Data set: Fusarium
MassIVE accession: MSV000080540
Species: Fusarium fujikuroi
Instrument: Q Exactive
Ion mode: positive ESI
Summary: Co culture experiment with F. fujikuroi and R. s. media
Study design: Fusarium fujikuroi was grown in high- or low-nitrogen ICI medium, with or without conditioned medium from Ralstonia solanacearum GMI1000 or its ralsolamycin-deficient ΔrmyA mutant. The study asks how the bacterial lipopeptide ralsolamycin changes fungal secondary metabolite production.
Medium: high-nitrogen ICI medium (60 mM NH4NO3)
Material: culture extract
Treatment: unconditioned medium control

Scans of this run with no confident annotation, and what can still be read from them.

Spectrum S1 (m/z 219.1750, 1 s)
219.1746 100 (precursor); 206.1626 3; 205.1590 27 (C14H21O+ (loss of CH2)); 204.9643 2; 203.1435 5 (C14H19O+ (loss of CH4)); 196.9575 2; 194.9443 3; 178.9463 3; 176.9713 1; 172.9539 1; 152.9670 2; 150.9513 3; 134.9567 3; 121.0289 4; 101.0606 2; 73.0657 1 (C4H9O+)
Annotation: Tentative composition C15H23O+.

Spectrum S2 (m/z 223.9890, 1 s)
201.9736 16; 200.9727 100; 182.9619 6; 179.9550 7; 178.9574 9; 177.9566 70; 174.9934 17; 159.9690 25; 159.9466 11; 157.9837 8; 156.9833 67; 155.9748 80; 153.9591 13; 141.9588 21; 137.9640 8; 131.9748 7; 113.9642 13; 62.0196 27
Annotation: Reads as inorganic or metal-containing ion.

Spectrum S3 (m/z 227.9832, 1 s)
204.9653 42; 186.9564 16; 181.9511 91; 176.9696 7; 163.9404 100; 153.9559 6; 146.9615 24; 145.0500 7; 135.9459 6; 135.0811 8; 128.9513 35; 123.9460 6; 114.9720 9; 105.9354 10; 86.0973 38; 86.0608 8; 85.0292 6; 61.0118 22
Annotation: Reads as inorganic or metal-containing ion.

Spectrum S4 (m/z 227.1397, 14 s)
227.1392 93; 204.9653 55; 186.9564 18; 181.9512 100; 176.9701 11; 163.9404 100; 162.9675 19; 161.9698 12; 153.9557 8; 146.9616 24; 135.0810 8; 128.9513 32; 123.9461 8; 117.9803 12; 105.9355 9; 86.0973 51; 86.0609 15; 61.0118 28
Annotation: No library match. No formula scored well. By mass alone: 135.0810 C9H11O+, 86.0973 C5H12N+, 86.0609 C4H8NO+.

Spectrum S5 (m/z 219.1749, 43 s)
219.1746 100 (precursor); 206.1624 4; 205.1591 30 (C14H21O+ (loss of CH2)); 204.9644 1; 203.1435 6 (C14H19O+ (loss of CH4)); 196.9576 2; 194.9438 4; 178.9472 2; 152.9671 2; 150.9511 2; 134.9565 2; 121.0289 5; 119.0861 1 (C9H11+); 101.0606 2; 73.0657 2 (C4H9O+)
Annotation: Tentative composition C15H23O+.

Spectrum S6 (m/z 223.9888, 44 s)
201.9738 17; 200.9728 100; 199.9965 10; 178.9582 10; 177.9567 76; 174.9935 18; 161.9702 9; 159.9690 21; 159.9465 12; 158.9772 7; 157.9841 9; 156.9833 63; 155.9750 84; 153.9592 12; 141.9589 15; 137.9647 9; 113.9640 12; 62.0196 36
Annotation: Reads as inorganic or metal-containing ion.

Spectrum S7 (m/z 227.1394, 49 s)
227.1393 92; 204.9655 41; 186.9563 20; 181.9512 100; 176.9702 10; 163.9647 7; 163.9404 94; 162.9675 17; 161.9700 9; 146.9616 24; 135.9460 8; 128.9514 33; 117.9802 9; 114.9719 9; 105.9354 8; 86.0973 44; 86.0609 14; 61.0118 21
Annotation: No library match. No formula scored well. By mass alone: 86.0973 C5H12N+, 86.0609 C4H8NO+.

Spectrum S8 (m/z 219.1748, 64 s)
219.1746 100 (precursor); 206.1626 3; 205.1591 31 (C14H21O+ (loss of CH2)); 204.9647 1; 203.1434 5 (C14H19O+ (loss of CH4)); 196.9579 1; 194.9442 4; 178.9465 1; 172.9541 2; 150.9515 2; 134.9564 2; 121.0288 4; 101.0605 2; 73.0658 1 (C4H9O+)
Annotation: Tentative composition C15H23O+.

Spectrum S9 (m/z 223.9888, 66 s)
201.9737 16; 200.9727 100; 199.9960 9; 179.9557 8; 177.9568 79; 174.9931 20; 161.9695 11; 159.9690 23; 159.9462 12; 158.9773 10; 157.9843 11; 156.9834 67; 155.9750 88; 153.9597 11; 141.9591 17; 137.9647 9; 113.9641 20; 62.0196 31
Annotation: Reads as inorganic or metal-containing ion.

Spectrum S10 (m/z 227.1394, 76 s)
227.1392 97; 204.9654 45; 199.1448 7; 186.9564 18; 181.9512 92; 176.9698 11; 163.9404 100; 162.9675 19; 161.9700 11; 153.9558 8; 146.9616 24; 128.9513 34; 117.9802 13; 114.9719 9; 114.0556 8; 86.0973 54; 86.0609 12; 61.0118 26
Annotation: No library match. No formula scored well. By mass alone: 114.0556 C5H8NO2+, 86.0973 C5H12N+, 86.0609 C4H8NO+.

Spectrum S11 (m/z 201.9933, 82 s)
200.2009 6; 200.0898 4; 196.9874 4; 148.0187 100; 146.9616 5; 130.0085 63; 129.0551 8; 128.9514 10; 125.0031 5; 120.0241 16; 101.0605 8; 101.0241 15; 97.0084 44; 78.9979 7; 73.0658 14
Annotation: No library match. No formula scored well.

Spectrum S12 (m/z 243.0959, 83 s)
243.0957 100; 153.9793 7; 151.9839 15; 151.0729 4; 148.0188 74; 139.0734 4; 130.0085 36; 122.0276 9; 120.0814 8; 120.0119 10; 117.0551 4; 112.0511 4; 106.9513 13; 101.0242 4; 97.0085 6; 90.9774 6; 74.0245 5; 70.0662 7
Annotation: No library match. No formula scored well. By mass alone: 74.0245 C2H4NO2+, 70.0662 C4H8N+.

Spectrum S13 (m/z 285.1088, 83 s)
285.1086 100 (precursor); 267.0979 6 (C12H15N2O5+ (loss of H2O)); 208.9561 5; 164.0377 11; 151.0732 5; 149.9935 5; 148.0344 14; 127.0398 7 (C6H7O3+); 124.0595 8; 124.0396 6 (C6H6NO2+); 123.0558 91 (C6H7N2O+); 99.0451 4 (C5H7O2+); 97.0292 10 (C5H5O2+); 90.9778 5
Annotation: C12H17N2O6+; most likely C12H17N2O6 as [M]+. No structure assigned.
Chance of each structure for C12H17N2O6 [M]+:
- NC(=O)c1ccc[n+](C2OC(CO)C(O)C(O)C2O)c1 (in silico): 0.13
- NC(=O)c1ccc[n+](CC2OC(O)C(O)C(O)C2O)c1 (in silico): 0.06
- something else: 0.81

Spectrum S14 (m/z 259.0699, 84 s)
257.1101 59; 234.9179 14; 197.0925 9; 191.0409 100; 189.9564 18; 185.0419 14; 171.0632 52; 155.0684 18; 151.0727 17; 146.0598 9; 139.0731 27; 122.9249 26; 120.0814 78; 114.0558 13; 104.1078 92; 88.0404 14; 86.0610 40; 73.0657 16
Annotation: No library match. No formula scored well. By mass alone: 120.0814 C8H10N+, 114.0558 C5H8NO2+, 104.1078 C5H14NO+, 88.0404 C3H6NO2+, 86.0610 C4H8NO+, 73.0657 C4H9O+.

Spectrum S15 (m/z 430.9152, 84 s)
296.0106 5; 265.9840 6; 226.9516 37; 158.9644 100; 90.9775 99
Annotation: Reads as salt cluster ion (C6H6O12Na7+).

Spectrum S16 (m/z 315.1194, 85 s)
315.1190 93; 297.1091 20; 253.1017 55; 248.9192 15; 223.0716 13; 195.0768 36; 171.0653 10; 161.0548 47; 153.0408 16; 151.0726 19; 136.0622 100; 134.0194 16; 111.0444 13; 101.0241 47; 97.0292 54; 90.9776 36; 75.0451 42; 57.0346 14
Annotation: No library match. No formula scored well. Mass differences fit H2O to 297.1091. By mass alone: 101.0241 C4H5O3+, 97.0292 C5H5O2+, 75.0451 C3H7O2+, 57.0346 C3H5O+.

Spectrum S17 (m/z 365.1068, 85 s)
365.1058 100 (precursor); 347.0956 8 (C12H20NaO10+ (loss of H2O)); 234.0986 2; 231.0473 5 (C7H12NaO7+); 203.0536 7 (C6H12NaO6+); 199.0945 5 (C8H16NaO4+); 195.0457 2; 185.0425 2 (C6H10NaO5+); 184.9811 5; 181.0845 2 (C8H14NaO3+); 174.1493 15; 169.0833 10 (C7H14NaO3+); 151.0731 29 (C7H12NaO2+); 140.0690 2; 139.0731 6 (C6H12NaO2+); 134.0195 1; 104.1076 2; 90.9777 5
Annotation: Tentative composition C12H22NaO11+.

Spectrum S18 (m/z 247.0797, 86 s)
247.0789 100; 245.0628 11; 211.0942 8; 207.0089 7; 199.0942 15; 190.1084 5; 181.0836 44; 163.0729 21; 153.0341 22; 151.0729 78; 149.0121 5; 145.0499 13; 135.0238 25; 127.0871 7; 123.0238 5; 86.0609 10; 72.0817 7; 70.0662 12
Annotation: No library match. No formula scored well. By mass alone: 86.0609 C4H8NO+, 72.0817 C4H10N+, 70.0662 C4H8N+.

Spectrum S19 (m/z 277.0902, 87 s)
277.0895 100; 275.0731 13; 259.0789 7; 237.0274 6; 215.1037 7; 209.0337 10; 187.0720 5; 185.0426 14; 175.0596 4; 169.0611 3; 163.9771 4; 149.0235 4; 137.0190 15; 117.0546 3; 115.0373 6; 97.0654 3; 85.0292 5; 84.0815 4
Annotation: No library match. No formula scored well. Mass differences fit C6H10O5 to 115.0373. By mass alone: 169.0611 C7H9N2O3+, 117.0546 C5H9O3+, 97.0654 C6H9O+, 85.0292 C4H5O2+, 84.0815 C5H10N+.

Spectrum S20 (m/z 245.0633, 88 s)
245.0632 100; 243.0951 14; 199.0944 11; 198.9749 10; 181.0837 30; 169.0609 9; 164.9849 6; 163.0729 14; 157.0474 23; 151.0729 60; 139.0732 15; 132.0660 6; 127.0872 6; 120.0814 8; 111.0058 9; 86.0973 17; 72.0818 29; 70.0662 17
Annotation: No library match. No formula scored well. By mass alone: 169.0609 C7H9N2O3+.

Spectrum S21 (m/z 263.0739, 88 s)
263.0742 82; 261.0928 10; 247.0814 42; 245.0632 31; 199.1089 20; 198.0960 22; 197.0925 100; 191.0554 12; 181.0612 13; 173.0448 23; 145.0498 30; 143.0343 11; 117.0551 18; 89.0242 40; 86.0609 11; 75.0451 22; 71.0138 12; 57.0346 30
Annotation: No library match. No formula scored well. By mass alone: 117.0551 C5H9O3+, 89.0242 C3H5O3+, 86.0609 C4H8NO+, 75.0451 C3H7O2+, 71.0138 C3H3O2+.

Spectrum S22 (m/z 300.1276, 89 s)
300.1277 38 (precursor); 266.0952 14; 265.0919 100 (C10H17O8+ (loss of H2O + NH3)); 248.0848 9; 247.0814 63 (C10H15O7+ (loss of 2 H2O + NH3)); 242.0846 14; 210.0797 27; 191.0552 20 (C7H11O6+); 184.0739 24 (C9H12O4+•); 183.0480 57; 173.0446 14 (C7H9O5+); 151.0728 7; 145.0499 19 (C6H9O4+); 104.1077 19; 90.0922 9; 89.0242 24 (C3H5O3+); 75.0451 7 (C3H7O2+); 57.0346 9 (C3H5O+)
Annotation: C10H22NO9+; most likely C10H18O9 as [M+NH4]+. No structure assigned. This scan alone may not settle the call.

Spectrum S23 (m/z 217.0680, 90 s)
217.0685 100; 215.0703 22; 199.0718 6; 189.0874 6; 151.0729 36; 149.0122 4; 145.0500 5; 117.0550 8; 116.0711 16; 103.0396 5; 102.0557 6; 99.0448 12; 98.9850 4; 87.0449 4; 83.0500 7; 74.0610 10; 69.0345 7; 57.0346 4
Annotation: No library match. No formula scored well. By mass alone: 117.0550 C5H9O3+, 103.0396 C4H7O3+, 87.0449 C4H7O2+, 57.0346 C3H5O+.

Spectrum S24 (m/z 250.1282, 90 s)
250.1290 21 (precursor); 231.0500 12; 178.0713 100 (C6H12NO5+ (loss of C4H8O)); 158.0812 11 (C7H12NO3+ (loss of C3H8O3)); 157.0133 12; 145.0862 13 (C7H13O3+); 145.0499 12 (C6H9O4+); 139.0028 12; 132.0661 93 (C5H10NO3+); 129.0189 10 (C5H5O4+); 117.0551 16 (C5H9O3+); 101.0241 15 (C4H5O3+); 99.0448 14 (C5H7O2+); 88.0402 54 (C3H6NO2+); 86.0609 18 (C4H8NO+); 75.0451 21 (C3H7O2+); 69.0346 16 (C4H5O+); 57.0346 20 (C3H5O+)
Annotation: C10H20NO6+; most likely C10H19NO6 as [M+H]+. No structure assigned. Likely class: Carboxylic acids and derivatives.

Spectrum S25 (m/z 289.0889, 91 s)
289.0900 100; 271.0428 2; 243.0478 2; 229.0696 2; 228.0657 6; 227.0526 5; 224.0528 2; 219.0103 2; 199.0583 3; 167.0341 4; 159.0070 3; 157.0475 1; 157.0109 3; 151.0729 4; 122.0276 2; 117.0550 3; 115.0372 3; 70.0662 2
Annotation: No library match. No formula scored well. Mass differences fit C2H6O to 243.0478, C5H8O4 to 157.0475. By mass alone: 117.0550 C5H9O3+, 70.0662 C4H8N+.
